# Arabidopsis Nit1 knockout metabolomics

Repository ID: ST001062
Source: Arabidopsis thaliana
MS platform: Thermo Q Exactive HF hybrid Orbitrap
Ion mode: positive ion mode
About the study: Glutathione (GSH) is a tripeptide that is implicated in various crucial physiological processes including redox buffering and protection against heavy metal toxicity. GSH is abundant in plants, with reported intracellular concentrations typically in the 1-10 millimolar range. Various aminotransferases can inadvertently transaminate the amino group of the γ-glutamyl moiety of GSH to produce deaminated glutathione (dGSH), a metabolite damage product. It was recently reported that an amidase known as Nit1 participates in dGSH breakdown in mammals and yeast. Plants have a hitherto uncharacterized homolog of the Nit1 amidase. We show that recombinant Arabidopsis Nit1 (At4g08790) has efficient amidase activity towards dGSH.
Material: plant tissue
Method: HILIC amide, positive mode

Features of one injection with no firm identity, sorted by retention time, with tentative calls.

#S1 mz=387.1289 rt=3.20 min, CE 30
67.0542[5] <C5H7+>;
69.0336[5] <C4H5O+>;
85.0285[11] <C4H5O2+>;
85.0647[13] <C5H9O+>;
95.0856[65] <C7H11+>;
97.0283[5] <C5H5O2+>;
107.0855[6] <C8H11+>;
113.0597[18] <C6H9O2+>;
119.0858[13] <C9H11+>;
121.1009[9] <C9H13+>;
123.0805[39] <C8H11O+>;
127.0393[5] <C6H7O3+>;
135.1167[34] <C10H15+>;
137.0958[6] <C9H13O+>;
147.1168[17] <C11H15+>;
149.0962[46] <C10H13O+>;
151.0755[5] <C9H11O2+>;
151.1481[3];
161.1325[39] <C12H17+>;
163.1120[11] <C11H15O+>;
165.1276[13] <C11H17O+>;
175.0392[24] <C10H7O3+>;
179.1432[8] <C12H19O+>;
189.1274[43] <C13H17O+>;
207.0653[63] <C11H11O4+>;
207.1380[100] <C13H19O2+>;
224.0679[14] <C11H12O5+•>;
225.0726[26]
Annotation: Tentatively Sinapoylhexoside, COc1cc(C=CC(=O)OC2OC(CO)C(O)C(O)C2O)cc(OC)c1O or a related isomer (C17H22O10, [M+H]+). (p = 0.57) The spectrum may be mixed.

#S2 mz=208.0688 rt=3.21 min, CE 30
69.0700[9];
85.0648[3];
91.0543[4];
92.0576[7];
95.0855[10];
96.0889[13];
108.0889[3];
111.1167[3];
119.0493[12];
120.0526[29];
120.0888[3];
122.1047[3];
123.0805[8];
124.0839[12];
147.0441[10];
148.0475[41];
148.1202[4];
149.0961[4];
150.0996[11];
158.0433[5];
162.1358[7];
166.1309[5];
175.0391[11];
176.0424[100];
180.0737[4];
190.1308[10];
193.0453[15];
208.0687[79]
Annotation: Composition C11H11O4+; not identified further. What was isolated is the M+1 isotope of that ion. The spectrum may be mixed.

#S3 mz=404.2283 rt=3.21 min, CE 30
85.0285[3];
119.0494[2];
147.0441[4];
165.1274[6] <C11H17O+>;
175.0392[23] <C10H7O3+>;
189.1278[3];
207.0654[100] <C11H11O4+>;
207.1378[9] <C13H19O2+>;
225.0759[30]
Annotation: C19H34NO8+; most likely C19H30O8 as [M+NH4]+. No structure assigned. This scan alone may not settle the call. (p = 0.87) The spectrum may be mixed.

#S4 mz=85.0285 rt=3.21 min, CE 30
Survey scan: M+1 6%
55.0182[5] <C3H3O+ (CH2O lost)>;
57.0338[26] <C3H5O+ (CO lost)>;
85.0285[100] <C4H5O2+ (precursor)>
Annotation: C4H5O2+; most likely C4H4O2 as [M+H]+. No structure assigned. (p = 0.86).
Ranked candidates for C4H6O3 [M+H-H2O]+: T-HCA, O=C(O)C=CCO: 0.11; none of these: 0.89

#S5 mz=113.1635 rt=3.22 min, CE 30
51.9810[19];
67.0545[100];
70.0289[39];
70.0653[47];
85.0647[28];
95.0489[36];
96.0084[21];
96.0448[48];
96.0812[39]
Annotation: Unknown.

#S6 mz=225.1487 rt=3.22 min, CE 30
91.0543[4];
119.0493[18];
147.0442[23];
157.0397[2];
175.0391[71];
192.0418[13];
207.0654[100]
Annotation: Composition C13H21O3+; not identified further. This scan alone may not settle the call. Some main peaks are unassigned, so the spectrum may be mixed. The spectrum may be mixed.

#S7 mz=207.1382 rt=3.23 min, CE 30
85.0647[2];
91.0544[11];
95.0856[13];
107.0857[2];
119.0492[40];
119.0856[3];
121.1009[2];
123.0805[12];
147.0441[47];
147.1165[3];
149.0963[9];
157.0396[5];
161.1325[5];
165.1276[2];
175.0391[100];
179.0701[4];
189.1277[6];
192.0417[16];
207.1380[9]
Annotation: Tentative composition C13H19O2+. May be an in-source fragment. Some main peaks are unassigned, so the spectrum may be mixed. The spectrum may be mixed.

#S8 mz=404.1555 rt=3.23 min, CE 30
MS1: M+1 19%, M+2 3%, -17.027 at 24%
85.0284[2];
147.0440[3];
165.1271[3];
175.0392[19] <C10H7O3+>;
189.1277[3];
207.0654[100] <C11H11O4+>;
207.1380[9] <C13H19O2+>;
225.0759[36] <C11H13O5+>
Annotation: Tentatively Sinapic acid O-glucoside, COc1cc(C=CC(=O)O)cc(OC)c1OC1OC(CO)C(O)C(O)C1O or a related isomer (C17H22O10, [M+NH4]+). (p = 0.52).
Ranked candidates for C17H22O10 [M+NH4]+: Sinapic acid O-glucoside, COc1cc(C=CC(=O)O)cc(OC)c1OC1OC(CO)C(O)C(O)C1O: 0.38; Sinapoylhexoside, COc1cc(C=CC(=O)OC2OC(CO)C(O)C(O)C2O)cc(OC)c1O: 0.38; none of these: 0.24

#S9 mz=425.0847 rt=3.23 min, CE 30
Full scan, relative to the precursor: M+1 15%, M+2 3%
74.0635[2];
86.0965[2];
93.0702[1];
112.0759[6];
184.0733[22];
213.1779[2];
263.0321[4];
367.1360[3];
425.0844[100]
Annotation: Precursor loses C6H10O5 to 263.0321. Low-mass fragments fit 112.0759 C6H10NO+, 93.0702 C7H9+, 86.0965 C5H12N+.

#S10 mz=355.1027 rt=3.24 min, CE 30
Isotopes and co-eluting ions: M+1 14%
89.0420[3];
114.0373[3];
193.0497[100] <C10H9O4+>;
291.0728[7]
Annotation: [M+H]+ of C16H18O9; probably Scopolin, COc1cc2ccc(=O)oc2cc1OC1OC(CO)C(O)C(O)C1O or a near isomer. This scan alone may not settle the call. (p = 0.78).
Ranked candidates for C16H18O9 [M+H]+: Scopolin, COc1cc2ccc(=O)oc2cc1OC1OC(CO)C(O)C(O)C1O: 0.45; Magnolioside, COc1cc2oc(=O)ccc2cc1OC1OC(CO)C(O)C(O)C1O: 0.06; none of these: 0.49

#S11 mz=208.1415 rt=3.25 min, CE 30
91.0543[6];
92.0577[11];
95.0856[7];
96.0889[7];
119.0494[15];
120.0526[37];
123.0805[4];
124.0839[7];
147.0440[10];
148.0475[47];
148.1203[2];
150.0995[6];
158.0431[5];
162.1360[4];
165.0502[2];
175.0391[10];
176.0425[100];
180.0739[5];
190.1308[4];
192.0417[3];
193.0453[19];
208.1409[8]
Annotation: Composition C13H19O2+; not identified further. What was isolated is the M+1 isotope of that ion. The spectrum may be mixed.

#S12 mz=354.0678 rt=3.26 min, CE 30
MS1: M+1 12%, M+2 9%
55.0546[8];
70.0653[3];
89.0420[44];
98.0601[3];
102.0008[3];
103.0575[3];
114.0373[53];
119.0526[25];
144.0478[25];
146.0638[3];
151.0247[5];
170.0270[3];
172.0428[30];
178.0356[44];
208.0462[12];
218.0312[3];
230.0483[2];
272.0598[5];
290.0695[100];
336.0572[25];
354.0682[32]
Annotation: Precursor loses H2O to 336.0572, C6H8O6 to 178.0356. Formula candidates: C12H20NO7S2+, score 0.65. If right, neutral C12H19NO7S2, [M+H]+. Assuming C12H20NO7S2+: assigned ions: 336.0572 C12H18NO6S2+, 290.0695 C11H16NO6S+, 272.0598 C11H14NO5S+, 172.0428 C7H10NO2S+, 144.0478 C6H10NOS+, 119.0526 C5H11OS+, 114.0373 C5H8NS+, 89.0420 C4H9S+, 55.0546 C4H7+.

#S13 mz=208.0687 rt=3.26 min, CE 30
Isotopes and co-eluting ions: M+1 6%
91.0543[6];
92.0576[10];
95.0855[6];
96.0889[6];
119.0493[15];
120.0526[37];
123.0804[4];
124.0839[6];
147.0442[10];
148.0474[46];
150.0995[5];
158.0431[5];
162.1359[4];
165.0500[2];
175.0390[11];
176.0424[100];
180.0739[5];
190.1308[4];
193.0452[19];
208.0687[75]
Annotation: Composition C11H11O4+; not identified further. What was isolated is the M+1 isotope of that ion.

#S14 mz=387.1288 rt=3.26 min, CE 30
69.0337[5] <C4H5O+>;
85.0285[11] <C4H5O2+>;
85.0647[7] <C5H9O+>;
95.0856[38] <C7H11+>;
107.0855[4] <C8H11+>;
113.0598[10] <C6H9O2+>;
119.0491[4];
119.0854[8] <C9H11+>;
121.1014[5] <C9H13+>;
123.0805[20] <C8H11O+>;
135.1168[25] <C10H15+>;
137.0963[4] <C9H13O+>;
137.1326[5] <C10H17+>;
147.0442[5] <C9H7O2+>;
147.1168[11] <C11H15+>;
149.0962[37] <C10H13O+>;
151.0754[5] <C9H11O2+>;
161.1325[31] <C12H17+>;
163.1119[9] <C11H15O+>;
165.1274[8] <C11H17O+>;
175.0390[23] <C10H7O3+>;
179.1429[6] <C12H19O+>;
189.1275[39] <C13H17O+>;
207.0653[100] <C11H11O4+>;
207.1381[74] <C13H19O2+>;
224.0680[24] <C11H12O5+•>;
225.0723[53];
225.1484[21] <C13H21O3+>
Annotation: Tentatively Sinapoylhexoside, COc1cc(C=CC(=O)OC2OC(CO)C(O)C(O)C2O)cc(OC)c1O or a related isomer (C17H22O10, [M+H]+). (p = 0.64) The spectrum may be mixed.
Ranked candidates for C17H22O10 [M+H]+: Sinapoylhexoside, COc1cc(C=CC(=O)OC2OC(CO)C(O)C(O)C2O)cc(OC)c1O: 0.24; Sinapic acid O-glucoside, COc1cc(C=CC(=O)O)cc(OC)c1OC1OC(CO)C(O)C(O)C1O: 0.05; none of these: 0.71

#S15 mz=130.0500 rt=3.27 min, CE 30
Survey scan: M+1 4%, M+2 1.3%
84.0445[100] <C4H6NO+ (CH2O2 lost)>;
130.0500[19] <C5H8NO3+ (precursor)>
Annotation: C5H8NO3+; most likely C5H7NO3 as [M+H]+. No structure assigned. (p = 0.72).
Ranked candidates for C5H7NO3 [M+H]+: Pyroglutamic acid, O=C1CCC(C(=O)O)N1: 0.30; (3-methyl-4-oxoazetidin-2-yl) formate, CC1C(=O)NC1OC=O: 0.04; none of these: 0.66

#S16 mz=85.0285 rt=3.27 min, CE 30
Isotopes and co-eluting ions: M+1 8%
55.0182[5] <C3H3O+ (CH2O lost)>;
57.0338[26] <C3H5O+ (CO lost)>;
85.0285[100] <C4H5O2+ (precursor)>
Annotation: C4H5O2+; most likely C4H4O2 as [M+H]+. No structure assigned. (p = 0.86).
Ranked candidates for C4H6O3 [M+H-H2O]+: T-HCA, O=C(O)C=CCO: 0.11; none of these: 0.89

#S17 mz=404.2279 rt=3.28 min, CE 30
147.0442[2];
175.0391[17] <C10H7O3+>;
189.1282[2];
207.0654[100] <C11H11O4+>;
207.1379[9] <C13H19O2+>;
225.0759[54]
Annotation: C19H34NO8+; most likely C19H30O8 as [M+NH4]+. No structure assigned. This scan alone may not settle the call. (p = 0.87) The spectrum may be mixed.

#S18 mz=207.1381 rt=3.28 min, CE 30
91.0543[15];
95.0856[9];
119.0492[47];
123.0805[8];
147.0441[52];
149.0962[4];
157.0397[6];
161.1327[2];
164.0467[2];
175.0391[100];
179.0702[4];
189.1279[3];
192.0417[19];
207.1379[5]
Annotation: Tentative composition C13H19O2+. May be an in-source fragment. Some main peaks are unassigned, so the spectrum may be mixed. The spectrum may be mixed.

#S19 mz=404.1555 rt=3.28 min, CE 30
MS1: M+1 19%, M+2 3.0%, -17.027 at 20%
147.0440[2];
175.0391[19] <C10H7O3+>;
189.1280[2];
207.0654[100] <C11H11O4+>;
207.1379[7] <C13H19O2+>;
213.7584[2];
225.0759[39] <C11H13O5+>
Annotation: Tentatively Sinapic acid O-glucoside, COc1cc(C=CC(=O)O)cc(OC)c1OC1OC(CO)C(O)C(O)C1O or a related isomer (C17H22O10, [M+NH4]+). (p = 0.52).
Ranked candidates for C17H22O10 [M+NH4]+: Sinapic acid O-glucoside, COc1cc(C=CC(=O)O)cc(OC)c1OC1OC(CO)C(O)C(O)C1O: 0.38; Sinapoylhexoside, COc1cc(C=CC(=O)OC2OC(CO)C(O)C(O)C2O)cc(OC)c1O: 0.38; none of these: 0.24
